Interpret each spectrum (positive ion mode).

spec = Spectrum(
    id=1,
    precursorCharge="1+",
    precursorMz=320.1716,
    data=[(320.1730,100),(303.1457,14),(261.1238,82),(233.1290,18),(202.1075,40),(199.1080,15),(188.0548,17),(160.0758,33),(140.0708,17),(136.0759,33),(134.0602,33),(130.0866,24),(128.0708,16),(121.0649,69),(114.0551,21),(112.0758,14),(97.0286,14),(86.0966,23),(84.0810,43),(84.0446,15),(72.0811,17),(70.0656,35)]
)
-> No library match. Formula: undetermined. Neutral losses: NH3 to 303.1457. By mass alone: 140.0708 C7H10NO2+, 136.0759 C8H10NO+, 130.0866 C6H12NO2+, 128.0708 C6H10NO2+, 121.0649 C8H9O+, 114.0551 C5H8NO2+, 112.0758 C6H10NO+, 97.0286 C5H5O2+, 86.0966 C5H12N+, 84.0810 C5H10N+, 84.0446 C4H6NO+, 72.0811 C4H10N+, 70.0656 C4H8N+. tR 27 s.

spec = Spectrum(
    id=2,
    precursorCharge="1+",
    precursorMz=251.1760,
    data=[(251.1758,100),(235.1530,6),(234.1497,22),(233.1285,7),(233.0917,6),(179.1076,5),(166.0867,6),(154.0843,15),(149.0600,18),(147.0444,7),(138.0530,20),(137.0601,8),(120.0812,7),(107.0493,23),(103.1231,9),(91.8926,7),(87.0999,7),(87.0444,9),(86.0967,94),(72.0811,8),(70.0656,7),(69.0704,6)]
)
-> Likely formula C14H22N2O2 ([M+H]+, ion C14H23N2O2+). Confidence 0.86. tR 55 s.
Chance of each structure for C14H22N2O2 [M+H]+: NCCCCCNC(=O)CCc1ccc(O)cc1 (in silico), p=0.22 | other, p=0.78
Fragment ions: 251.1758: C14H23N2O2+ precursor | 234.1497: C14H20NO2+ (loss of NH3) | 179.1076: C11H15O2+ (loss of C3H8N2) | 166.0867: C9H12NO2+ (loss of C5H11N) | 149.0600: C9H9O2+ | 137.0601: C8H9O2+ | 120.0812: C8H10N+ | 107.0493: C7H7O+ | 103.1231: C5H15N2+ | 87.0444: C4H7O2+ | 86.0967: C5H12N+ | 72.0811: C4H10N+ | 70.0656: C4H8N+ | 69.0704: C5H9+

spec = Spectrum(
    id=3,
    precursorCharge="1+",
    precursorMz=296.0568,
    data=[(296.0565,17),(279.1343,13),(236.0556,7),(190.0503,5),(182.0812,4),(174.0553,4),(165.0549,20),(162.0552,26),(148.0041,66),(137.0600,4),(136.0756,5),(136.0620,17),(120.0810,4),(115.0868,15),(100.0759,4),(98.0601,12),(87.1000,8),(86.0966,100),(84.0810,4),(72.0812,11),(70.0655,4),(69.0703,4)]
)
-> Ion formula probably C11H15NNaO5S+. Confidence 0.70. tR 66 s.
Fragment ions: 296.0565: C11H15NNaO5S+ precursor | 165.0549: C9H9O3+ | 162.0552: C9H8NO2+ | 136.0756: C8H10NO+ | 120.0810: C8H10N+ | 100.0759: C5H10NO+ | 98.0601: C5H8NO+ | 86.0966: C5H12N+ | 72.0812: C4H10N+ | 70.0655: C4H8N+ | 69.0703: C5H9+

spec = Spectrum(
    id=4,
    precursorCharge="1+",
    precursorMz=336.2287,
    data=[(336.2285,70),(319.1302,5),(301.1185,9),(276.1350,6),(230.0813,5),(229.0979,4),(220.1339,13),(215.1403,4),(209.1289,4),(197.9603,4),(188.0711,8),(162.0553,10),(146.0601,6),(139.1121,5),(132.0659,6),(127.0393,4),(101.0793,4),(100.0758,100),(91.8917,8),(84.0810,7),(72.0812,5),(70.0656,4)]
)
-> Likely formula C18H29N3O3 ([M+H]+, ion C18H30N3O3+). Confidence 0.85. tR 74 s.
Fragment ions: 336.2285: C18H30N3O3+ precursor | 220.1339: C13H18NO2+ | 162.0553: C9H8NO2+ | 146.0601: C9H8NO+ | 139.1121: C9H15O+ | 132.0659: C5H10NO3+ | 100.0758: C5H10NO+ | 84.0810: C5H10N+ | 72.0812: C4H10N+

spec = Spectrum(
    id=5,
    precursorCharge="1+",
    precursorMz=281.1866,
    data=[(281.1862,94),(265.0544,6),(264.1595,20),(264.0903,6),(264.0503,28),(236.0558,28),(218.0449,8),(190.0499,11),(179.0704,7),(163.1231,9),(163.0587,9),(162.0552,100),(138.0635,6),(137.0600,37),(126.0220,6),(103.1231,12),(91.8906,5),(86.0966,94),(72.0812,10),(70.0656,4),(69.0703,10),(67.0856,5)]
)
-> Likely formula C15H24N2O3 ([M+H]+, ion C15H25N2O3+). Class: Phenols. Confidence 0.96. tR 74 s.
Chance of each structure for C15H24N2O3 [M+H]+: COc1cc(CCC(=O)NCCCCCN)ccc1O (in silico), p=0.19 | other, p=0.81
Fragment ions: 281.1862: C15H25N2O3+ precursor | 264.1595: C15H22NO3+ (loss of NH3) | 179.0704: C10H11O3+ | 163.1231: C10H15N2+ | 137.0600: C8H9O2+ | 103.1231: C5H15N2+ | 86.0966: C5H12N+ | 72.0812: C4H10N+ | 70.0656: C4H8N+ | 69.0703: C5H9+

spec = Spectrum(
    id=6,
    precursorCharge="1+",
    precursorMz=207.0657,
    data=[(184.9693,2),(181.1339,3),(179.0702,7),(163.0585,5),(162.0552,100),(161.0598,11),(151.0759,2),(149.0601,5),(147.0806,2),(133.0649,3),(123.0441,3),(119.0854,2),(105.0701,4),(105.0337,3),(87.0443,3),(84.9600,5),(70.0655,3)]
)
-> Likely calcium adduct ion: CaC5H15N2O4+. Confidence 0.79. tR 103 s.

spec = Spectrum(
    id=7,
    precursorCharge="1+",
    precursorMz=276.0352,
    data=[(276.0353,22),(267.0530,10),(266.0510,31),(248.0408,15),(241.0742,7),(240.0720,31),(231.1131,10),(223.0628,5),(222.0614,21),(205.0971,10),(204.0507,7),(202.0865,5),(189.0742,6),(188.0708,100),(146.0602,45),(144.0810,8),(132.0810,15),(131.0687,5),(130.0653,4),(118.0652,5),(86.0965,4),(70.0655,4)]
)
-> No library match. Formula: undetermined. Neutral losses: CO to 248.0408. tR 112 s.

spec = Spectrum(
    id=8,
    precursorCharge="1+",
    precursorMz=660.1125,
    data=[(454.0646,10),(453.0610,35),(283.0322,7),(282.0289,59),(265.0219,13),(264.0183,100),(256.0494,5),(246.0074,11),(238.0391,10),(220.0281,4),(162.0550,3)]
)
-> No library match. Tentative formulas, best first: C34H23NNaO12+ 0.08. tR 113 s.

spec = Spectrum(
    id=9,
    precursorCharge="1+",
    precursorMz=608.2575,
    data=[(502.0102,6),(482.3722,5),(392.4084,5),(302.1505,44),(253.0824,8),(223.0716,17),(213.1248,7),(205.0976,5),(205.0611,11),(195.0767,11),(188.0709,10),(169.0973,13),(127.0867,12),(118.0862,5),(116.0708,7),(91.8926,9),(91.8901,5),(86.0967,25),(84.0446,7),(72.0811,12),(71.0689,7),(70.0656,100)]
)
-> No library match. Tentative formulas, best first: C27H38N5O11+ 0.09. By mass alone: 169.0973 C8H13N2O2+, 127.0867 C6H11N2O+, 118.0862 C5H12NO2+, 116.0708 C5H10NO2+, 86.0967 C5H12N+, 84.0446 C4H6NO+, 72.0811 C4H10N+, 70.0656 C4H8N+. tR 140 s.

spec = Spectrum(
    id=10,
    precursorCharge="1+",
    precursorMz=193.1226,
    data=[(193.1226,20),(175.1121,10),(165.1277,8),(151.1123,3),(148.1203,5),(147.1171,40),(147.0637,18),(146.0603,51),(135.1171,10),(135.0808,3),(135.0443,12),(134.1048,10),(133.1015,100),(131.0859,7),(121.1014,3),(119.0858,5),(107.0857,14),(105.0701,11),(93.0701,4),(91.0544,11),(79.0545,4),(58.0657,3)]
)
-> Likely Jasmonic acid, CCC=CCC1C(=O)CCC1CC(=O)O (C12H18O3, [M+H-H2O]+). Confidence 0.74. tR 146 s.
Chance of each structure for C12H18O3 [M+H-H2O]+: Jasmonic acid, CCC=CCC1C(=O)CCC1CC(=O)O, p=0.74 | other, p=0.26
Fragment ions: 193.1226: C12H17O2+ precursor | 175.1121: C12H15O+ (loss of H2O) | 165.1277: C11H17O+ (loss of CO) | 147.1171: C11H15+ (loss of CH2O2) | 135.1171: C10H15+ (loss of C2H2O2) | 135.0443: C8H7O2+ (loss of C4H10) | 133.1015: C10H13+ (loss of C2H4O2) | 131.0859: C10H11+ (loss of C2H6O2) | 119.0858: C9H11+ (loss of C3H6O2) | 107.0857: C8H11+ (loss of C4H6O2) | 105.0701: C8H9+ (loss of C4H8O2) | 91.0544: C7H7+

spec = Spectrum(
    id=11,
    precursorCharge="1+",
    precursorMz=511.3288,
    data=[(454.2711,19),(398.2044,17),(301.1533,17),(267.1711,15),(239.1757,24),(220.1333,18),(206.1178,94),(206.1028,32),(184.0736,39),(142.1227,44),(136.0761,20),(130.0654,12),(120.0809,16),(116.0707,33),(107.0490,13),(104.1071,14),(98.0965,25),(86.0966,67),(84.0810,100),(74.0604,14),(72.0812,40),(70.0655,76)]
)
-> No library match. Tentative formulas, best first: C29H43N4O4+ 0.19. By mass alone: 142.1227 C8H16NO+, 136.0761 C8H10NO+, 130.0654 C9H8N+, 120.0809 C8H10N+, 116.0707 C5H10NO2+, 107.0490 C7H7O+, 104.1071 C5H14NO+, 98.0965 C6H12N+, 86.0966 C5H12N+, 84.0810 C5H10N+, 74.0604 C3H8NO+, 72.0812 C4H10N+, 70.0655 C4H8N+. tR 157 s.

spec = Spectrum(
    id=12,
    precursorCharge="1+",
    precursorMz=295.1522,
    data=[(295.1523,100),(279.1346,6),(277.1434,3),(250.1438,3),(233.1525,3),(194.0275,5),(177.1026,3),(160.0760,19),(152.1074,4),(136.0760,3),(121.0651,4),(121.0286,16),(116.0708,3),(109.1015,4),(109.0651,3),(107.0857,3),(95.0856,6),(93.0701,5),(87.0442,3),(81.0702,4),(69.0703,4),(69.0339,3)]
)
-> The ion is C14H24NaO5+. This ion alone may not settle the call. Confidence 0.93. tR 167 s.
Fragment ions: 295.1523: C14H24NaO5+ precursor | 233.1525: C13H22NaO2+ (loss of CH2O3) | 121.0651: C8H9O+ | 121.0286: C7H5O2+ | 109.1015: C8H13+ | 109.0651: C7H9O+ | 107.0857: C8H11+ | 95.0856: C7H11+ | 93.0701: C7H9+ | 87.0442: C4H7O2+ | 81.0702: C6H9+ | 69.0703: C5H9+ | 69.0339: C4H5O+

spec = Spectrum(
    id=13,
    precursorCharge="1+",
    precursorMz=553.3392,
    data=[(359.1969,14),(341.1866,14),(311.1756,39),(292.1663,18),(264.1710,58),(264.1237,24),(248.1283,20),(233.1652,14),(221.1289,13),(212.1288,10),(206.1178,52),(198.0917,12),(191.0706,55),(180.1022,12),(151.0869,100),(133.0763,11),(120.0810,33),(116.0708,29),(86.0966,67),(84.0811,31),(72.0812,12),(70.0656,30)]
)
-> Likely formula C31H44N4O5 ([M+H]+, ion C31H45N4O5+). This scan alone may not settle the call. Confidence 0.87. tR 170 s.
Fragment ions: 359.1969: C20H27N2O4+ | 341.1866: C20H25N2O3+ | 311.1756: C19H23N2O2+ | 292.1663: C15H22N3O3+ | 264.1710: C14H22N3O2+ | 264.1237: C14H18NO4+ | 248.1283: C14H18NO3+ | 233.1652: C14H21N2O+ | 221.1289: C12H17N2O2+ | 212.1288: C11H18NO3+ | 206.1178: C12H16NO2+ | 198.0917: C13H12NO+ | 191.0706: C11H11O3+ | 180.1022: C10H14NO2+ | 151.0869: C8H11N2O+ | 133.0763: C8H9N2+ | 120.0810: C8H10N+ | 116.0708: C5H10NO2+ | 86.0966: C5H12N+ | 84.0811: C5H10N+ | 72.0812: C4H10N+ | 70.0656: C4H8N+

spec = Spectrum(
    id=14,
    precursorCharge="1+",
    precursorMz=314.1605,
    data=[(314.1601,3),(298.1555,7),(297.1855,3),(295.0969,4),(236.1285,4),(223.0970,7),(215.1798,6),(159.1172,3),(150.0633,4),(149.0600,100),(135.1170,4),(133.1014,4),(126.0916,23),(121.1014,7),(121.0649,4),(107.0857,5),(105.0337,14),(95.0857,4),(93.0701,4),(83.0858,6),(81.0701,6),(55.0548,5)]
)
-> Ion formula probably C15H24NO6+. Confidence 0.78. tR 179 s.
Fragment ions: 314.1601: C15H24NO6+ precursor | 223.0970: C12H15O4+ (loss of C3H9NO2) | 149.0600: C9H9O2+ | 126.0916: C7H12NO+ | 121.1014: C9H13+ | 107.0857: C8H11+ | 105.0337: C7H5O+ | 95.0857: C7H11+ | 83.0858: C6H11+ | 81.0701: C6H9+ | 55.0548: C4H7+

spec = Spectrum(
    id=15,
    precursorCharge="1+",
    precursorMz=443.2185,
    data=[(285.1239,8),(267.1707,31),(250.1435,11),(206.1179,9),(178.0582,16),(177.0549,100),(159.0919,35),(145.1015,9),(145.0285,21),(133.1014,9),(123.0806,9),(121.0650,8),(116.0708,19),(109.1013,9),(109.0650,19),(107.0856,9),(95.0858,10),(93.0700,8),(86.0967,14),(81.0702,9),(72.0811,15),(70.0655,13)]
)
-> Ion formula probably C24H31N2O6+. Confidence 0.57. tR 188 s.
Fragment ions: 285.1239: C16H17N2O3+ | 267.1707: C14H23N2O3+ | 250.1435: C14H20NO3+ | 206.1179: C12H16NO2+ | 177.0549: C10H9O3+ | 159.0919: C10H11N2+ | 145.1015: C11H13+ | 145.0285: C9H5O2+ | 133.1014: C10H13+ | 123.0806: C8H11O+ | 121.0650: C8H9O+ | 116.0708: C5H10NO2+ | 109.1013: C8H13+ | 109.0650: C7H9O+ | 107.0856: C8H11+ | 95.0858: C7H11+ | 93.0700: C7H9+ | 86.0967: C5H12N+ | 81.0702: C6H9+ | 72.0811: C4H10N+ | 70.0655: C4H8N+

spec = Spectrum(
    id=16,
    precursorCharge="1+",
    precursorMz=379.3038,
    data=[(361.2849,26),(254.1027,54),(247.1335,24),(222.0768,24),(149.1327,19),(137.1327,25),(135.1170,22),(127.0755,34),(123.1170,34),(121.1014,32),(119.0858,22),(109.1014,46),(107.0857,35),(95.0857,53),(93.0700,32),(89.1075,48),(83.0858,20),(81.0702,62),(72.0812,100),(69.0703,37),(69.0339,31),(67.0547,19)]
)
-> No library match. Formula: undetermined. By mass alone: 149.1327 C11H17+, 137.1327 C10H17+, 135.1170 C10H15+, 127.0755 C7H11O2+, 123.1170 C9H15+, 121.1014 C9H13+, 119.0858 C9H11+, 109.1014 C8H13+, 107.0857 C8H11+, 95.0857 C7H11+, 93.0700 C7H9+, 89.1075 C4H13N2+, 83.0858 C6H11+, 81.0702 C6H9+, 72.0812 C4H10N+, 69.0703 C5H9+, 69.0339 C4H5O+, 67.0547 C5H7+. tR 196 s.

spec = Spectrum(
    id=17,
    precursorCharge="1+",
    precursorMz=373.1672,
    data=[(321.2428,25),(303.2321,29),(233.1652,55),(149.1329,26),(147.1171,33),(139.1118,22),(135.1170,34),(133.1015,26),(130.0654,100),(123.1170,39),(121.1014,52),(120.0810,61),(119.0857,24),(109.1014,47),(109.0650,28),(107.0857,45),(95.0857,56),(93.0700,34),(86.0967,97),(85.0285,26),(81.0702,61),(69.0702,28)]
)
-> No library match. Formula: undetermined. By mass alone: 149.1329 C11H17+, 147.1171 C11H15+, 139.1118 C9H15O+, 135.1170 C10H15+, 133.1015 C10H13+, 130.0654 C9H8N+, 123.1170 C9H15+, 121.1014 C9H13+, 120.0810 C8H10N+, 119.0857 C9H11+, 109.1014 C8H13+, 109.0650 C7H9O+, 107.0857 C8H11+, 95.0857 C7H11+, 93.0700 C7H9+, 86.0967 C5H12N+, 85.0285 C4H5O2+, 81.0702 C6H9+, 69.0702 C5H9+. tR 196 s.

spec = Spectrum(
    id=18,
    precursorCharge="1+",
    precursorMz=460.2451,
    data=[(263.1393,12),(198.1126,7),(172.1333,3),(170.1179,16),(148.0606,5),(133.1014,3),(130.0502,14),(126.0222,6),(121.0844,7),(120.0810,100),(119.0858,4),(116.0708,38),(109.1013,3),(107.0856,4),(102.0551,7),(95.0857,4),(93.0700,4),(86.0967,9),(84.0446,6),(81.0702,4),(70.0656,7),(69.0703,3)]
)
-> Likely formula C24H33N3O6 ([M+H]+, ion C24H34N3O6+). Class: Carboxylic acids and derivatives. Confidence 0.89. tR 205 s.
Fragment ions: 263.1393: C14H19N2O3+ | 198.1126: C10H16NO3+ | 170.1179: C9H16NO2+ | 148.0606: C5H10NO4+ | 130.0502: C5H8NO3+ | 120.0810: C8H10N+ | 116.0708: C5H10NO2+ | 107.0856: C8H11+ | 102.0551: C4H8NO2+ | 95.0857: C7H11+ | 86.0967: C5H12N+ | 84.0446: C4H6NO+ | 70.0656: C4H8N+

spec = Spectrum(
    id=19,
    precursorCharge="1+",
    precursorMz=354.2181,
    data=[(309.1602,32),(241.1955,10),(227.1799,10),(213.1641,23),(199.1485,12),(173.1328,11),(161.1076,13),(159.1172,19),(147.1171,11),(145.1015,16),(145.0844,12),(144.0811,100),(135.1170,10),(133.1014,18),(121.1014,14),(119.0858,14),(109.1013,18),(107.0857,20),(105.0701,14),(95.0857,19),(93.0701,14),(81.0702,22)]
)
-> Ion formula probably C21H28N3O2+. Confidence 0.57. tR 218 s.
Fragment ions: 309.1602: C19H21N2O2+ (loss of C2H7N) | 241.1955: C18H25+ | 227.1799: C17H23+ | 213.1641: C16H21+ | 199.1485: C15H19+ | 173.1328: C13H17+ | 161.1076: C10H13N2+ | 159.1172: C12H15+ | 147.1171: C11H15+ | 145.1015: C11H13+ | 144.0811: C10H10N+ | 135.1170: C10H15+ | 133.1014: C10H13+ | 121.1014: C9H13+ | 119.0858: C9H11+ | 109.1013: C8H13+ | 107.0857: C8H11+ | 105.0701: C8H9+ | 95.0857: C7H11+ | 93.0701: C7H9+ | 81.0702: C6H9+

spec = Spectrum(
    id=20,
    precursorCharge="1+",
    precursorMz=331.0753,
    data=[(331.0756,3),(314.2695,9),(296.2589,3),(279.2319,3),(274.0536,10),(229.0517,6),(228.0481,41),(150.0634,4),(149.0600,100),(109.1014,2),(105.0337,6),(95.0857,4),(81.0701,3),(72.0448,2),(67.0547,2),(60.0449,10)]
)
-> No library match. Tentative formulas, best first: C16H15N2O4S+ 0.79; C10H16N2NaO9+ 0.21. Top candidate: [M+H]+ of C16H14N2O4S. Assuming C16H15N2O4S+: assigned ions: 274.0536 C14H12NO3S+, 228.0481 C13H10NOS+, 149.0600 C9H9O2+, 105.0337 C7H5O+, 60.0449 C2H6NO+. tR 225 s.

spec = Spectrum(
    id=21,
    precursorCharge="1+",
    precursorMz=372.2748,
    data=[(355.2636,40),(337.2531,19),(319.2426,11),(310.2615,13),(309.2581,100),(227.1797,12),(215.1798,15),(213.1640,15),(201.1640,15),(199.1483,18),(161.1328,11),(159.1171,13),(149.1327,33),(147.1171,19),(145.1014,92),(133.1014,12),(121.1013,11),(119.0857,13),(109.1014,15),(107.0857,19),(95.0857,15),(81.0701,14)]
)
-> The ion is C20H38NO5+. This ion alone may not settle the call. Confidence 0.91. tR 270 s.
Fragment ions: 227.1797: C17H23+ | 201.1640: C15H21+ | 199.1483: C15H19+ | 161.1328: C12H17+ | 159.1171: C12H15+ | 149.1327: C11H17+ | 147.1171: C11H15+ | 145.1014: C11H13+ | 133.1014: C10H13+ | 121.1013: C9H13+ | 119.0857: C9H11+ | 109.1014: C8H13+ | 107.0857: C8H11+ | 95.0857: C7H11+ | 81.0701: C6H9+

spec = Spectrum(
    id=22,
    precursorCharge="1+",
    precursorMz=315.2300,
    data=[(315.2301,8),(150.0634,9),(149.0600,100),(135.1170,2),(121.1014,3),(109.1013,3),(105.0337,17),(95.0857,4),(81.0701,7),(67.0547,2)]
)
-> The ion is C19H32NaO2+. This ion alone may not settle the call. tR 273 s.

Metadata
Organism: Mus musculus
MS platform: Q Exactive
Run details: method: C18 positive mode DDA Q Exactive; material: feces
Title: Maternal Infant Mouse Antibiotics
